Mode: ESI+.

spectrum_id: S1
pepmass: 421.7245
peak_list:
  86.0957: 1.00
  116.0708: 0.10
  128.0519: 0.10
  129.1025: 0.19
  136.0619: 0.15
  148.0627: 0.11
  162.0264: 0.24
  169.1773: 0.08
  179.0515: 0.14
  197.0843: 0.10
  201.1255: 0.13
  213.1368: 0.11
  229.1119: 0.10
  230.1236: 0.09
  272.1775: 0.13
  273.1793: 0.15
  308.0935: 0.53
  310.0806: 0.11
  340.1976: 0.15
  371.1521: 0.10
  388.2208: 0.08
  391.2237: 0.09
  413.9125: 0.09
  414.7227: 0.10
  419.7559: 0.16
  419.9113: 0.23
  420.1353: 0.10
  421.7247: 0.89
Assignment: Small ions: 116.0708 C5H10NO2+, 86.0957 C5H12N+. Often a marker: 86.0957 (leucine or isoleucine immonium); isomers are possible. Retention 1.6 min.

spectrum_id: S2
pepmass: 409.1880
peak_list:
  86.0947: 0.18
  87.0522: 0.07
  104.0539: 0.06
  118.0665: 0.06  # C8H8N+
  130.0997: 0.05  # C5H12N3O+
  132.0806: 0.10  # C9H10N+
  146.0644: 0.18
  181.0913: 0.06
  183.0965: 0.09
  188.0096: 0.06
  188.0735: 1.00  # C11H10NO2+
  189.0605: 0.06
  195.1102: 0.06  # C5H15N4O4+
  198.1434: 0.10
  205.0582: 0.07
  205.0978: 0.89  # C11H13N2O2+
  206.1029: 0.14
  232.0844: 0.05
  244.9589: 0.06
  288.0843: 0.11
  300.0047: 0.05
  308.0835: 0.06
  316.6887: 0.06
  316.7935: 0.07
  317.6603: 0.07
  338.1350: 0.06  # C22H16N3O+ (H9NO3 lost)
  389.2180: 0.06
  406.6841: 0.07
Assignment: Ion formula probably C22H25N4O4+. Retention 1.4 min.

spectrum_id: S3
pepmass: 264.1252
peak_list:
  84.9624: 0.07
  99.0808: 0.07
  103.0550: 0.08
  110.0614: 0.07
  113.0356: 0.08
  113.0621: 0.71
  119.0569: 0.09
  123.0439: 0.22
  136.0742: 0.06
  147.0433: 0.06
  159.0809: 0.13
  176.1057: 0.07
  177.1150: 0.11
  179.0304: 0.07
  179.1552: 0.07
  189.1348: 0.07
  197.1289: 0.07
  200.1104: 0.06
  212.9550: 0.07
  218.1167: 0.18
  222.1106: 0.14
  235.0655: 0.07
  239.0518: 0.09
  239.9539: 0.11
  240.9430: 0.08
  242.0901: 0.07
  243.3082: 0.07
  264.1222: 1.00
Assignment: Tentative formulas, best first: C14H18NO4+ (46% of fragment height). The first would be C14H17NO4 as [M+H]+. Under C14H18NO4+: fragments: 200.1104 C13H14NO+, 159.0809 C11H11O+, 123.0439 C7H7O2+, 113.0621 C6H9O2+, 110.0614 C6H8NO+, 103.0550 C8H7+, 99.0808 C6H11O+. Retention 2.1 min.

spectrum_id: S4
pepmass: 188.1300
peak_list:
  83.0858: 0.11  # C6H11+
  97.0982: 0.07
  98.1060: 0.06
  124.1157: 0.06
  125.0967: 0.14  # C8H13O+ (CH5NO2 lost)
  131.0273: 0.05
  133.0588: 0.04
  135.0816: 0.05  # C9H11O+ (2 H2O + NH3 lost)
  142.1252: 0.06  # C8H16NO+ (CH2O2 lost)
  144.9737: 0.05
  153.0927: 0.06  # C9H13O2+ (H2O + NH3 lost)
  167.0559: 0.04
  169.0735: 0.07
  170.0694: 0.05
  170.1190: 1.00  # C9H16NO2+ (H2O lost)
  175.9792: 0.07
  181.9329: 0.05
  188.1280: 0.08  # C9H18NO3+ precursor
Assignment: Ion C9H18NO3+, likely [M+H]+ of C9H17NO3; structure open. Class: Fatty Acyls. This scan alone may not settle the call. Retention 1.9 min.
Structure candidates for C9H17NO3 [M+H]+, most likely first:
  9-amino-9-oxononanoic acid, NC(=O)CCCCCCCC(=O)O (0.28)
  3-(2-amino-2-oxoethyl)-5-methylhexanoic acid, CC(C)CC(CC(N)=O)CC(=O)O (0.05)
  not listed (0.67)

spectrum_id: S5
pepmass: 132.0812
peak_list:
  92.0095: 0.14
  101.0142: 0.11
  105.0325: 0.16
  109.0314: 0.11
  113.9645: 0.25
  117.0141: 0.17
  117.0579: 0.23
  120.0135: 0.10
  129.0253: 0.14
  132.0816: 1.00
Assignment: Ion formula probably C9H10N+. Retention 1.4 min.

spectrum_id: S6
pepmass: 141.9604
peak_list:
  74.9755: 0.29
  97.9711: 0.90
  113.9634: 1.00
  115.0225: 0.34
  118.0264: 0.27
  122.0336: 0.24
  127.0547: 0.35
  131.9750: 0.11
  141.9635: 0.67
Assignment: Reads as inorganic or metal-containing ion. Retention 1.4 min.

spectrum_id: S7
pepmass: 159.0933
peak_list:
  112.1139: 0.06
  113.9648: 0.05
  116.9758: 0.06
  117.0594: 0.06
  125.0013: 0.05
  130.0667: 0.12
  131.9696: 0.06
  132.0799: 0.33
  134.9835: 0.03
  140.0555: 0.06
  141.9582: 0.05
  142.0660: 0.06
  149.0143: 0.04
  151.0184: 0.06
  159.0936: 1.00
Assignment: Ion C10H11N2+, likely [M+H]+ of C10H10N2; structure open. Retention 1.4 min.

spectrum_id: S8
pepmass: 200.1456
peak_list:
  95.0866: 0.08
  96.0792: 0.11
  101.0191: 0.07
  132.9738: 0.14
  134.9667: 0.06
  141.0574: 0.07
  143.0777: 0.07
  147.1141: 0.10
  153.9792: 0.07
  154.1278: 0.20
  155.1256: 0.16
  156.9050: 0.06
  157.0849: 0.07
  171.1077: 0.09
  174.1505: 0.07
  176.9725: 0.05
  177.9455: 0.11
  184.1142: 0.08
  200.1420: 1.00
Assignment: Neutral losses: CH3NO to 155.1256. Small ions: 95.0866 C7H11+. Retention 2.2 min.

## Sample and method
Organism: Mus musculus
Mass spectrometer: Bruker impact HD (Q-TOF)
Preparation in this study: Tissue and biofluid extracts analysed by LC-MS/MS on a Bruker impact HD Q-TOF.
Material: fetal brain
Time: embryonic day 17.5
Treatment: saline (vehicle control)
Study: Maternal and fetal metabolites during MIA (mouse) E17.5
